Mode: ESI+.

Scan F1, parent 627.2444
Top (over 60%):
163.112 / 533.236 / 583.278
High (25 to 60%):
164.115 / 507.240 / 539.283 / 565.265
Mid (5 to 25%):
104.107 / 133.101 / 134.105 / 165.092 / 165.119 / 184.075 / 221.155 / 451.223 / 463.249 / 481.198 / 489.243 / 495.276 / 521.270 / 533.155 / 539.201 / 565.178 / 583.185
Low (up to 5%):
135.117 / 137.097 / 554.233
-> By mass alone: 163.112 C11H15O+, 133.101 C10H13+, 104.107 C5H14NO+. Formula: undetermined. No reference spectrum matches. Retention 1090 s.

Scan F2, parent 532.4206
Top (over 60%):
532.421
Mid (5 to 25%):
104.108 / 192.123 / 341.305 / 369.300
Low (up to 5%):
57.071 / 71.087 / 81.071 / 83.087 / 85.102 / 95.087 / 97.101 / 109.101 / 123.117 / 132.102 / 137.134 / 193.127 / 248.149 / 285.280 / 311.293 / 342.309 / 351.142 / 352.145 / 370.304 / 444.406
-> Ion formula probably C29H58NO7+. The call may need more than this one scan. Retention 1102 s.
Assigned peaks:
- 532.421 C29H58NO7+ (precursor)
- 444.406 C26H54NO4+ (loss of C3H4O3)
- 369.300 C22H41O4+
- 341.305 C21H41O3+
- 248.149 C11H22NO5+
- 192.123 C8H18NO4+
- 123.117 C9H15+
- 109.101 C8H13+
- 97.101 C7H13+
- 57.071 C4H9+

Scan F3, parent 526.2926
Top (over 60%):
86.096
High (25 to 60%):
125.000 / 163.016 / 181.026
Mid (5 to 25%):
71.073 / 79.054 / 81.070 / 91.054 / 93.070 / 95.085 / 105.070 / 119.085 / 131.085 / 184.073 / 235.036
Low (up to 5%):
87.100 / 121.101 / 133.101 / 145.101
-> Ion formula probably C27H45NO7P+. Likely class: Glycerophospholipids. Retention 1073 s.
Assigned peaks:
- 235.036 C8H12O6P+
- 184.073 C5H15NO4P+
- 181.026 C5H10O5P+
- 163.016 C5H8O4P+
- 145.101 C11H13+
- 133.101 C10H13+
- 131.085 C10H11+
- 125.000 C2H6O4P+
- 121.101 C9H13+
- 119.085 C9H11+
- 105.070 C8H9+
- 95.085 C7H11+
- 93.070 C7H9+
- 91.054 C7H7+
- 86.096 C5H12N+
- 81.070 C6H9+
- 79.054 C6H7+

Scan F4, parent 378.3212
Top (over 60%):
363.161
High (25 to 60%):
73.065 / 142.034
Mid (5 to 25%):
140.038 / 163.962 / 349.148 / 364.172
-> Ion formula probably C20H44NO5+. A better scan would help confirm this. Retention 1079 s.

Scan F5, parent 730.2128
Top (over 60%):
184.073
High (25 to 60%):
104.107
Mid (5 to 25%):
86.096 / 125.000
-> By mass alone: 104.107 C5H14NO+, 86.096 C5H12N+. Often a marker: 104.107 (choline); isomers are possible. Tentative formulas, best first: C36H37NNaO14+ 0.09. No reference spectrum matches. Retention 1101 s.

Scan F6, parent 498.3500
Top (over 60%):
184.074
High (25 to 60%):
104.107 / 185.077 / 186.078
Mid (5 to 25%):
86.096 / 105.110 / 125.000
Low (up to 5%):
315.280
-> By mass alone: 104.107 C5H14NO+, 86.096 C5H12N+. Often a marker: 104.107 (choline); isomers are possible. Formula: undetermined. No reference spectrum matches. Retention 1095 s.

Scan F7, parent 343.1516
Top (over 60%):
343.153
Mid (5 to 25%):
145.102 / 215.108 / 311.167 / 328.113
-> Ion formula probably C18H24NaO5+. A better scan would help confirm this. Retention 1123 s.

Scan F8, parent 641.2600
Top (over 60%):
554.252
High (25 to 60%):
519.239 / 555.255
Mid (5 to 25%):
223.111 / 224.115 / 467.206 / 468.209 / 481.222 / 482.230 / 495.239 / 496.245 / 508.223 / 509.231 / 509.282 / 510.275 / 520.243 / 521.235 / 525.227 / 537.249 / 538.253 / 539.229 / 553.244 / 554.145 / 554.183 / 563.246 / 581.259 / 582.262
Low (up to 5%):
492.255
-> Likely formula C35H36N4O8 ([M+H]+, ion C35H37N4O8+). Likely class: Tetrapyrroles and derivatives. Retention 1116 s.
Assigned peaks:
- 553.244 C32H33N4O5+ (loss of C3H4O3)
- 539.229 C31H31N4O5+
- 520.243 C29H34N3O6+
- 510.275 C32H36N3O3+
- 509.231 C33H33O5+
- 508.223 C31H30N3O4+
- 467.206 C27H31O7+
- 223.111 C16H15O+

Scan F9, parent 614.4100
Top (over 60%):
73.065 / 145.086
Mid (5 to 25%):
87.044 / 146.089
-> Likely formula C29H56O12 ([M+NH4]+, ion C29H60NO12+). Retention 1116 s.
Assigned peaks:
- 145.086 C7H13O3+
- 87.044 C4H7O2+
- 73.065 C4H9O+

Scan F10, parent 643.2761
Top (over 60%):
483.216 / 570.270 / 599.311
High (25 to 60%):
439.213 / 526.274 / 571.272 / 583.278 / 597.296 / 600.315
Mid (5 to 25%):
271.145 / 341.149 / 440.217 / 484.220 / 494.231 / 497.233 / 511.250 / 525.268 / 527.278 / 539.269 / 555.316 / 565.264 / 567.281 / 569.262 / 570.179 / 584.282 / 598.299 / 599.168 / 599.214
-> Ion formula probably C35H39N4O8+. Retention 1093 s.

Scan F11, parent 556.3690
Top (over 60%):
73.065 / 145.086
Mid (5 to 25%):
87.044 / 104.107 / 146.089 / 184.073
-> Likely formula C26H50O11 ([M+NH4]+, ion C26H54NO11+). Retention 1077 s.
Assigned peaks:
- 184.073 C9H12O4+•
- 145.086 C7H13O3+
- 87.044 C4H7O2+
- 73.065 C4H9O+

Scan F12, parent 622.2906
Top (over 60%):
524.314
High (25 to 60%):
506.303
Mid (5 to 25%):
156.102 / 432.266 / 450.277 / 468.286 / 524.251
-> Losses from the precursor: H3PO4 to 524.314. By mass alone: 156.102 C8H14NO2+. Formula: undetermined. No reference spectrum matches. Retention 1086 s.

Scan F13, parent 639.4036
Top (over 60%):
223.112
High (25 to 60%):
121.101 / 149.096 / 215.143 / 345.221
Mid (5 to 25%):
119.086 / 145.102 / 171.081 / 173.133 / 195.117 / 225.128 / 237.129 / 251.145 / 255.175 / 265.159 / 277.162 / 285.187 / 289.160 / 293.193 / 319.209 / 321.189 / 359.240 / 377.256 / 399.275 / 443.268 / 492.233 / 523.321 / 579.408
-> Ion formula probably C42H55O5+. Retention 1116 s.
Assigned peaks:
- 523.321 C36H43O3+
- 345.221 C25H29O+
- 265.159 C19H21O+
- 255.175 C18H23O+
- 223.112 C16H15O+
- 215.143 C15H19O+
- 195.117 C15H15+
- 173.133 C13H17+
- 171.081 C12H11O+
- 149.096 C10H13O+
- 145.102 C11H13+
- 121.101 C9H13+
- 119.086 C9H11+

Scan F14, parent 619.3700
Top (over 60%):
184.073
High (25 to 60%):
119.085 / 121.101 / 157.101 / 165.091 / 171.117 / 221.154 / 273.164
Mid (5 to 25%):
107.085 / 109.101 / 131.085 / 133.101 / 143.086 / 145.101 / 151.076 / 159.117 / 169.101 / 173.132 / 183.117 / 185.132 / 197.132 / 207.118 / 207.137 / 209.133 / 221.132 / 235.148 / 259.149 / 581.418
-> By mass alone: 173.132 C13H17+, 171.117 C13H15+, 169.101 C13H13+, 165.091 C10H13O2+, 159.117 C12H15+, 157.101 C12H13+, 151.076 C9H11O2+, 145.101 C11H13+, 143.086 C11H11+, 133.101 C10H13+, 131.085 C10H11+, 121.101 C9H13+, 119.085 C9H11+, 109.101 C8H13+, 107.085 C8H11+. Tentative formulas, best first: C32H51N4O8+ 0.08. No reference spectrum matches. Retention 1100 s.

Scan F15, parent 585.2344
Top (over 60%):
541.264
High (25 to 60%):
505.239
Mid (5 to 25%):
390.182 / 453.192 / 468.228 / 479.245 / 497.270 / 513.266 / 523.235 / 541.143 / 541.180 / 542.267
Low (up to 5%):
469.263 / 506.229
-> Ion formula probably C32H33N4O7+. A better scan would help confirm this. Some main peaks are unassigned, so the spectrum may be mixed. Retention 1102 s.

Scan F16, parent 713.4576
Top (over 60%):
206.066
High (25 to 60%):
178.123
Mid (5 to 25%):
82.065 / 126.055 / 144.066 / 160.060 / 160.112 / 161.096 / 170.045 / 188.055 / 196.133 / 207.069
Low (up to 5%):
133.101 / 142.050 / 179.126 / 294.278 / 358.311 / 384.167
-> Ion formula probably C37H65N2O11+. Retention 1113 s.
Assigned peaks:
- 358.311 C24H40NO+
- 294.278 C19H36NO+
- 206.066 C7H12NO6+
- 196.133 C11H18NO2+
- 188.055 C7H10NO5+
- 178.123 C11H16NO+
- 170.045 C7H8NO4+
- 161.096 C11H13O+
- 160.112 C11H14N+
- 160.060 C6H10NO4+
- 144.066 C6H10NO3+
- 142.050 C6H8NO3+
- 133.101 C10H13+
- 126.055 C6H8NO2+
- 82.065 C5H8N+

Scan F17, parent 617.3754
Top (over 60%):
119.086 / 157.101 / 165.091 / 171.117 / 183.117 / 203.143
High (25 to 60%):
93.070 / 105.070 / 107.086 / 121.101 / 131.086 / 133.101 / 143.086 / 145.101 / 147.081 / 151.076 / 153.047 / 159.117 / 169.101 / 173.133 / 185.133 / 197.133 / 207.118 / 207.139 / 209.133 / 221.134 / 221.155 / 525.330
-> By mass alone: 173.133 C13H17+, 171.117 C13H15+, 169.101 C13H13+, 165.091 C10H13O2+, 159.117 C12H15+, 157.101 C12H13+, 151.076 C9H11O2+, 145.101 C11H13+, 143.086 C11H11+, 133.101 C10H13+, 131.086 C10H11+, 121.101 C9H13+, 119.086 C9H11+, 107.086 C8H11+, 105.070 C8H9+, 93.070 C7H9+. Formula: undetermined. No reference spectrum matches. Retention 1081 s.

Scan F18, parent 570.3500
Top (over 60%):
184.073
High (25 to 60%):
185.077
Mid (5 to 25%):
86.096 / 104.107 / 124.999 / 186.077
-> By mass alone: 104.107 C5H14NO+, 86.096 C5H12N+. Formula: undetermined. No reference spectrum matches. Retention 1065 s.

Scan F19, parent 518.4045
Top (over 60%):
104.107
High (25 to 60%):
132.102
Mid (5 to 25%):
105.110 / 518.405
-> Tentatively LDGCC 18:0, CCCCCCCCCCCCCCCCCC(=O)OCC(O)COC(OCC[N+](C)(C)C)C(=O)[O-] or a related isomer (C28H55NO7, [M+H]+). Retention 1118 s.
Possible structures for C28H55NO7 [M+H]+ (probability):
- LDGCC 18:0, CCCCCCCCCCCCCCCCCC(=O)OCC(O)COC(OCC[N+](C)(C)C)C(=O)[O-], p=0.63
- none of these, p=0.37
Assigned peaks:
- 518.405 C28H56NO7+ (precursor)
- 132.102 C6H14NO2+
- 104.107 C5H14NO+

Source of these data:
Source given for the study: environmental samples
Instrument: Q Exactive
Preparation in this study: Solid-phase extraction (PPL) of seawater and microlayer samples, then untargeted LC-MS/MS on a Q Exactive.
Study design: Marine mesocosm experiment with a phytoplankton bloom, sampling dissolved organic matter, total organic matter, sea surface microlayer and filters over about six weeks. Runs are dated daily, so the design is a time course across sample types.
Run details: material: total organic matter; setting: seaspray mesocosm; extract: solid-phase extraction (PPL)
Dataset: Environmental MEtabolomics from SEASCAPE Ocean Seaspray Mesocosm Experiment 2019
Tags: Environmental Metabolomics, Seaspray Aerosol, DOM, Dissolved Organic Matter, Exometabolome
